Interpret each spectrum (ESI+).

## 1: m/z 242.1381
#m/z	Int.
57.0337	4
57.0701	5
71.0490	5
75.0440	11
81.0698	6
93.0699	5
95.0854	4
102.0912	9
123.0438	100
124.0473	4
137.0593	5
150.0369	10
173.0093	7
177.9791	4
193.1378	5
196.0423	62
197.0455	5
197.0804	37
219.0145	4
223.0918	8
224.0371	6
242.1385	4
C12H20NO4+; most likely C12H16O4 as [M+NH4]+. No structure assigned. Elutes at 41 s.
Fragment ions: 242.1385: C12H20NO4+ precursor; 197.0804: C10H13O4+ loss of C2H7N; 137.0593: C8H9O2+; 123.0438: C7H7O2+; 95.0854: C7H11+; 93.0699: C7H9+; 81.0698: C6H9+; 75.0440: C3H7O2+; 71.0490: C4H7O+; 57.0701: C4H9+

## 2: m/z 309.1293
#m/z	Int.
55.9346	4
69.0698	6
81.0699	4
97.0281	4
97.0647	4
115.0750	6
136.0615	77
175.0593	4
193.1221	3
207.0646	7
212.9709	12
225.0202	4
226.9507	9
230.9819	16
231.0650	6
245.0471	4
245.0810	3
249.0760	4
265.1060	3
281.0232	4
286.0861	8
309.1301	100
C12H17N6O4+; most likely C12H16N6O4 as [M+H]+. No structure assigned. This scan alone may not settle the call. Elutes at 42 s.
Ranked candidates for C12H16N6O4 [M+H]+: NECA, CCNC(=O)C1OC(n2cnc3c(N)ncnc32)C(O)C1O, p=0.22; none of these, p=0.78
Fragment ions: 309.1301: C12H17N6O4+ precursor; 136.0615: C5H6N5+; 115.0750: C6H11O2+; 97.0647: C6H9O+; 97.0281: C5H5O2+; 81.0699: C6H9+; 69.0698: C5H9+

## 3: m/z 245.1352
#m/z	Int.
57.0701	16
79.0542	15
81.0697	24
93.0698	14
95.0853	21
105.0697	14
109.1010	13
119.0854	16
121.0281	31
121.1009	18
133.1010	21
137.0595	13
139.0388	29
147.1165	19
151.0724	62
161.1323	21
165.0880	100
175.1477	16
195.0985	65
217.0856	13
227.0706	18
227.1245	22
Tentative composition C8H17N6O3+. This scan alone may not settle the call. Elutes at 42 s.
Ranked candidates for C8H16N6O3 [M+H]+: COCNc1nc(NCO)nc(NCOC)n1, p=0.25; COCN(COC)c1nc(N)nc(NCO)n1, p=0.11; none of these, p=0.64
Fragment ions: 227.1245: C8H15N6O2+ loss of H2O; 195.0985: C7H11N6O+ loss of CH6O2; 165.0880: C6H9N6+ loss of C2H8O3; 57.0701: C4H9+

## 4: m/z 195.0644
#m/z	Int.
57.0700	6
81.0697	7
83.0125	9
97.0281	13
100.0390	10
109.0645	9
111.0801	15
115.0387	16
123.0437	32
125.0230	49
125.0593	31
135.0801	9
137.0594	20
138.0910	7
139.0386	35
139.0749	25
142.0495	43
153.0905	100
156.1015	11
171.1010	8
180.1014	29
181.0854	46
C10H11O4+; most likely C10H10O4 as [M+H]+. No structure assigned. Elutes at 43 s.
Fragment ions: 139.0749: C8H11O2+ loss of C2O2; 139.0386: C7H7O3+ loss of C3H4O; 137.0594: C8H9O2+ loss of C2H2O2; 125.0593: C7H9O2+ loss of C3H2O2; 125.0230: C6H5O3+ loss of C4H6O; 123.0437: C7H7O2+ loss of C3H4O2; 115.0387: C5H7O3+ loss of C5H4O; 111.0801: C7H11O+ loss of C3O3; 109.0645: C7H9O+ loss of C3H2O3; 97.0281: C5H5O2+ loss of C5H6O2; 83.0125: C4H3O2+; 81.0697: C6H9+

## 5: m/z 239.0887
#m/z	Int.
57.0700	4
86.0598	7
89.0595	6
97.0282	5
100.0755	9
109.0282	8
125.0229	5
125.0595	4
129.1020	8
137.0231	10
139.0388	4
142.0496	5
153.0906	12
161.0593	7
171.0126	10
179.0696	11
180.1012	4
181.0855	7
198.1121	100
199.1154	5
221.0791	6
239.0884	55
The ion is C10H16NaO5+. This ion alone may not settle the call. Much of the strong signal is not assigned to this ion. Elutes at 44 s.

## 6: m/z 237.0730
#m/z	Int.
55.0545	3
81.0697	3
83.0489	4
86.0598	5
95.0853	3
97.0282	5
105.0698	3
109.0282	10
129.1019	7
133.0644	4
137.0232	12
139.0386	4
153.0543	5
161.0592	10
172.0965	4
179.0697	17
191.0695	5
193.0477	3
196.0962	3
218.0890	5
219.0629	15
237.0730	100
Losses from the precursor: H2O to 219.0629. Low-mass fragments fit 153.0543 C8H9O3+, 139.0386 C7H7O3+, 129.1019 C6H13N2O+, 109.0282 C6H5O2+, 105.0698 C8H9+, 97.0282 C5H5O2+, 95.0853 C7H11+, 86.0598 C4H8NO+, 83.0489 C5H7O+, 81.0697 C6H9+, 55.0545 C4H7+. Elutes at 44 s.

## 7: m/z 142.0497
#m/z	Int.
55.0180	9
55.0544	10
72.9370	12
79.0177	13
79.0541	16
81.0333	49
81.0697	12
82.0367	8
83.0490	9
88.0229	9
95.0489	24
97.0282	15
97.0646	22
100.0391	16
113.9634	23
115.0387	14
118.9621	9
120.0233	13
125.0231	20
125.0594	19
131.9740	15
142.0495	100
The ion is C6H8NO3+. This scan alone may not settle the call. Elutes at 45 s.

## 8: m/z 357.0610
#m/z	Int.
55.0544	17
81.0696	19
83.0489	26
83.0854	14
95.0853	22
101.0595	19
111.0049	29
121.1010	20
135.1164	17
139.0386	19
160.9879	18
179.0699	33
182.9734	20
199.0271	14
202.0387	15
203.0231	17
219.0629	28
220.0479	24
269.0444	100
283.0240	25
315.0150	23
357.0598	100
Losses from the precursor: C3H6 to 315.0150. Low-mass fragments fit 139.0386 C7H7O3+, 135.1164 C10H15+, 121.1010 C9H13+, 101.0595 C5H9O2+, 95.0853 C7H11+, 83.0854 C6H11+, 83.0489 C5H7O+, 81.0696 C6H9+, 55.0544 C4H7+. Elutes at 45 s.

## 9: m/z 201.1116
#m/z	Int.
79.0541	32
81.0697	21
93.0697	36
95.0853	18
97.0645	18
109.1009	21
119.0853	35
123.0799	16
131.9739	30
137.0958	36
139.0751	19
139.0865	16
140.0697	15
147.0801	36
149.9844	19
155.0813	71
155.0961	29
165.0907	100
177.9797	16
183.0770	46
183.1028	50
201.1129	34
C10H17O4+; most likely C10H16O4 as [M+H]+. No structure assigned. Elutes at 45 s.
Fragment ions: 201.1129: C10H17O4+ precursor; 165.0907: C10H13O2+ loss of 2 H2O; 147.0801: C10H11O+ loss of 3 H2O; 139.0751: C8H11O2+ loss of C2H6O2; 137.0958: C9H13O+ loss of CH2O2 + H2O; 123.0799: C8H11O+ loss of C2H6O3; 119.0853: C9H11+ loss of CH6O4; 109.1009: C8H13+ loss of C2H4O4; 97.0645: C6H9O+; 95.0853: C7H11+; 93.0697: C7H9+; 81.0697: C6H9+; 79.0541: C6H7+

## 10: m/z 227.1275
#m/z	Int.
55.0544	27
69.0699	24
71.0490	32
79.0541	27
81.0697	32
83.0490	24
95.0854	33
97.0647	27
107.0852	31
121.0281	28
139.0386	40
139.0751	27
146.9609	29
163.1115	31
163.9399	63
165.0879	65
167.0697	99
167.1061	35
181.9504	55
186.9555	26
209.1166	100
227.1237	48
Tentative composition C12H19O4+. This scan alone may not settle the call. Elutes at 46 s.
Fragment ions: 209.1166: C12H17O3+ loss of H2O; 167.1061: C10H15O2+ loss of C2H4O2; 167.0697: C9H11O3+ loss of C3H8O; 163.1115: C11H15O+ loss of CH2O2 + H2O; 139.0751: C8H11O2+ loss of C4H8O2; 139.0386: C7H7O3+ loss of C5H12O; 121.0281: C7H5O2+; 107.0852: C8H11+; 97.0647: C6H9O+; 95.0854: C7H11+; 83.0490: C5H7O+; 81.0697: C6H9+; 79.0541: C6H7+; 71.0490: C4H7O+; 69.0699: C5H9+; 55.0544: C4H7+

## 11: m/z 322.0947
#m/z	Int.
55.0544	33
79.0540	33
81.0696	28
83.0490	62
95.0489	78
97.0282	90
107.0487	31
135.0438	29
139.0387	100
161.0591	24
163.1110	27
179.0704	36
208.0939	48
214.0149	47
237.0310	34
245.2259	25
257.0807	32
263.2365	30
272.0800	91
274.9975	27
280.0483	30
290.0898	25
Tentative composition C12H20NO7S+. This scan alone may not settle the call. Elutes at 49 s.
Fragment ions: 280.0483: C9H14NO7S+ loss of C3H6; 272.0800: C8H18NO7S+ loss of C4H2; 179.0704: C10H11O3+; 163.1110: C11H15O+; 161.0591: C10H9O2+; 139.0387: C7H7O3+; 135.0438: C8H7O2+; 107.0487: C7H7O+; 97.0282: C5H5O2+; 95.0489: C6H7O+; 83.0490: C5H7O+; 81.0696: C6H9+; 79.0540: C6H7+; 55.0544: C4H7+

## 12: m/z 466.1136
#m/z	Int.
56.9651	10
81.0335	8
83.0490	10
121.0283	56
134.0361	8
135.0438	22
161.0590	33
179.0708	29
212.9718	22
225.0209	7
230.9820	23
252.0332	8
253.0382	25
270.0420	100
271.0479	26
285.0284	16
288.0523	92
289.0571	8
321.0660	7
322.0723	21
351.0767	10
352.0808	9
Low-mass fragments fit 83.0490 C5H7O+, 81.0335 C5H5O+. Elutes at 49 s.

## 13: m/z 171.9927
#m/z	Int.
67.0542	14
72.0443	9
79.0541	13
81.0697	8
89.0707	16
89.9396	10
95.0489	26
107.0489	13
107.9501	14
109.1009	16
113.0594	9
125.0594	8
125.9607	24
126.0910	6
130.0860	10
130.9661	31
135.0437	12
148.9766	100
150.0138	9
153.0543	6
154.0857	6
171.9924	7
Likely iron adduct ion: FeC4H8N2O2+. This scan alone may not settle the call. Elutes at 49 s.

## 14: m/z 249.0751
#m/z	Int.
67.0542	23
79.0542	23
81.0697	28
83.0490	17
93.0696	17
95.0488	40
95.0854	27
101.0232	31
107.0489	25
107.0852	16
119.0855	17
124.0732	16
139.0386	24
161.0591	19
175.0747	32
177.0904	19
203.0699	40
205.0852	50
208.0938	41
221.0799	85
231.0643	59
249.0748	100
The ion is C13H13O5+. This scan alone may not settle the call. Elutes at 51 s.
Fragment ions: 249.0748: C13H13O5+ precursor; 231.0643: C13H11O4+ loss of H2O; 221.0799: C12H13O4+ loss of CO; 205.0852: C12H13O3+ loss of CO2; 203.0699: C12H11O3+ loss of CH2O2; 177.0904: C11H13O2+ loss of C2O3; 175.0747: C11H11O2+ loss of C2H2O3; 161.0591: C10H9O2+ loss of C3H4O3; 139.0386: C7H7O3+; 119.0855: C9H11+; 107.0489: C7H7O+; 101.0232: C4H5O3+; 95.0488: C6H7O+; 93.0696: C7H9+; 83.0490: C5H7O+; 81.0697: C6H9+; 79.0542: C6H7+; 67.0542: C5H7+

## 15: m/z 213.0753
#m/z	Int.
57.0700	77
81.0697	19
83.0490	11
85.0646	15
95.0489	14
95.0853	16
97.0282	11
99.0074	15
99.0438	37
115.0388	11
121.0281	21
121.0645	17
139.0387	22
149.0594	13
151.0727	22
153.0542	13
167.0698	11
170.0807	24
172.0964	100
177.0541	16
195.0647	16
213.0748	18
Losses from the precursor: H2O to 195.0647, 2 H2O to 177.0541, C2H4O2 to 153.0542, CH2O2 + H2O to 149.0594. Low-mass fragments fit 153.0542 C8H9O3+, 139.0387 C7H7O3+, 121.0645 C8H9O+, 115.0388 C5H7O3+, 99.0438 C5H7O2+, 99.0074 C4H3O3+, 97.0282 C5H5O2+, 95.0853 C7H11+, 95.0489 C6H7O+, 85.0646 C5H9O+, 83.0490 C5H7O+, 81.0697 C6H9+, 57.0700 C4H9+. Elutes at 51 s.

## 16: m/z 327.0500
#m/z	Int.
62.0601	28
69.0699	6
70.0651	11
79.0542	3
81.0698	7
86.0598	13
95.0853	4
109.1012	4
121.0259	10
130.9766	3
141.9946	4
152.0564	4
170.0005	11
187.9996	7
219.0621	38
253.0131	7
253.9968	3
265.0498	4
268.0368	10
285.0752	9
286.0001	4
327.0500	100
Low-mass fragments fit 109.1012 C8H13+, 95.0853 C7H11+, 86.0598 C4H8NO+, 81.0698 C6H9+, 79.0542 C6H7+, 70.0651 C4H8N+, 69.0699 C5H9+, 62.0601 C2H8NO+. Elutes at 52 s.

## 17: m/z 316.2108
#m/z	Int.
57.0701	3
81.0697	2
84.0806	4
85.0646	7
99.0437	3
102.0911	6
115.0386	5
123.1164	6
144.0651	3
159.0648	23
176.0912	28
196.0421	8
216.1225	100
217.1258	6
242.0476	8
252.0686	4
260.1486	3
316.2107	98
Tentatively COC(=O)CCC(=O)OCCN1C(C)(C)CC(O)CC1(C)C (C16H29NO5, [M+H]+). Elutes at 52 s.
Ranked candidates for C16H29NO5 [M+H]+: COC(=O)CCC(=O)OCCN1C(C)(C)CC(O)CC1(C)C, p=0.65; C=C(CC(=O)OC)OOCCN1C(C)(C)CC(O)CC1(C)C, p=0.06; COC(=O)CCC(=O)OCCN1C(C)(C)CCC(O)C1(C)C, p=0.03; none of these, p=0.26
Fragment ions: 316.2107: C16H30NO5+ precursor; 216.1225: C10H18NO4+; 176.0912: C7H14NO4+; 159.0648: C7H11O4+; 123.1164: C9H15+; 115.0386: C5H7O3+; 102.0911: C5H12NO+; 85.0646: C5H9O+; 84.0806: C5H10N+

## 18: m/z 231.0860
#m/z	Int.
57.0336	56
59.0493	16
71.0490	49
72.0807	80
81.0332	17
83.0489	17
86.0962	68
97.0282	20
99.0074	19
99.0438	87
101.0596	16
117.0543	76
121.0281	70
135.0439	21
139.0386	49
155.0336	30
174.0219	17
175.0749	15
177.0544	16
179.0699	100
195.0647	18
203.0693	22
Losses from the precursor: 2 H2O to 195.0647, 3 H2O to 177.0544, C5H8O4 to 99.0438. Low-mass fragments fit 155.0336 C7H7O4+, 139.0386 C7H7O3+, 117.0543 C5H9O3+, 101.0596 C5H9O2+, 99.0438 C5H7O2+, 99.0074 C4H3O3+, 97.0282 C5H5O2+, 83.0489 C5H7O+, 81.0332 C5H5O+, 72.0807 C4H10N+, 71.0490 C4H7O+, 59.0493 C3H7O+, 57.0336 C3H5O+. Elutes at 53 s.

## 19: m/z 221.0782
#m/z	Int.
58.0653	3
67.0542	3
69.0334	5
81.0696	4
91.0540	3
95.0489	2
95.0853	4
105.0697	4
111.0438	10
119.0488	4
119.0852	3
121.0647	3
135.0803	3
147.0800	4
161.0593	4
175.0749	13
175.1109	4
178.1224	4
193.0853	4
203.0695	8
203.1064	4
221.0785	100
Tentative composition C10H14NaO4+. This scan alone may not settle the call. Elutes at 53 s.
Fragment ions: 221.0785: C10H14NaO4+ precursor; 161.0593: C10H9O2+ loss of H5NaO2; 147.0800: C10H11O+ loss of H3NaO3; 135.0803: C9H11O+ loss of CH3NaO3; 121.0647: C8H9O+; 119.0852: C9H11+; 119.0488: C8H7O+; 111.0438: C6H7O2+; 105.0697: C8H9+; 95.0853: C7H11+; 95.0489: C6H7O+; 91.0540: C7H7+; 81.0696: C6H9+; 69.0334: C4H5O+; 67.0542: C5H7+

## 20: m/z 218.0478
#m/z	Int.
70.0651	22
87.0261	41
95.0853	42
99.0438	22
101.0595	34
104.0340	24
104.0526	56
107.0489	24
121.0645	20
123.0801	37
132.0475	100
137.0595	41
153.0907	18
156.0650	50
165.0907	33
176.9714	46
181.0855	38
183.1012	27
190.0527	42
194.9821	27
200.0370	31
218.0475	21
C8H12NO4S+; most likely C8H11NO4S as [M+H]+. No structure assigned. Elutes at 54 s.
Fragment ions: 218.0475: C8H12NO4S+ precursor; 200.0370: C8H10NO3S+ loss of H2O; 190.0527: C7H12NO3S+ loss of CO; 156.0650: C7H10NO3+ loss of CH2OS; 137.0595: C8H9O2+ loss of H3NO2S; 132.0475: C5H10NOS+ loss of C3H2O3; 123.0801: C8H11O+ loss of HNO3S; 121.0645: C8H9O+ loss of H3NO3S; 107.0489: C7H7O+; 104.0526: C4H10NS+; 104.0340: C3H6NO3+; 101.0595: C5H9O2+; 99.0438: C5H7O2+; 95.0853: C7H11+; 87.0261: C4H7S+; 70.0651: C4H8N+

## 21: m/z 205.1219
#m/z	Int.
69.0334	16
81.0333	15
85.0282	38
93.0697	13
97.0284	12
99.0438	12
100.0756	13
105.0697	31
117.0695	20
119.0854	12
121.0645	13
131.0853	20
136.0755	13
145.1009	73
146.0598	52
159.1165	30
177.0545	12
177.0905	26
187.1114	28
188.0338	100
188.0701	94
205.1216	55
The ion is C13H17O2+. Elutes at 55 s.
Fragment ions: 205.1216: C13H17O2+ precursor; 187.1114: C13H15O+ loss of H2O; 177.0905: C11H13O2+ loss of C2H4; 159.1165: C12H15+ loss of CH2O2; 145.1009: C11H13+ loss of C2H4O2; 131.0853: C10H11+ loss of C3H6O2; 121.0645: C8H9O+ loss of C5H8O; 119.0854: C9H11+ loss of C4H6O2; 117.0695: C9H9+ loss of C4H8O2; 105.0697: C8H9+; 99.0438: C5H7O2+; 97.0284: C5H5O2+; 93.0697: C7H9+; 85.0282: C4H5O2+; 81.0333: C5H5O+; 69.0334: C4H5O+

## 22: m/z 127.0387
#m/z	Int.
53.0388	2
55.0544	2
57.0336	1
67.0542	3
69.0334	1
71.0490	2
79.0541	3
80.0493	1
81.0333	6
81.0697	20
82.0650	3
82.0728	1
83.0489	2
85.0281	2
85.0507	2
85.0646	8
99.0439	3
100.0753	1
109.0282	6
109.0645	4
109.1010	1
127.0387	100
The ion is C6H7O3+. Elutes at 58 s.

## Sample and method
Species: Alternaria
Acquired on: Q Exactive
Preparation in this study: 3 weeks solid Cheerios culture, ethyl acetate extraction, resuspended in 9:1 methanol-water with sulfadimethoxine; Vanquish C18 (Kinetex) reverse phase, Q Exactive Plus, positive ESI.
Time: 3 weeks
Extract: ethyl acetate
Material: fungal culture extract
Method: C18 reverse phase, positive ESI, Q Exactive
Dataset: Chemical and Genetic Fungal Diversity
Keywords: LCMS, ALTERNARIA
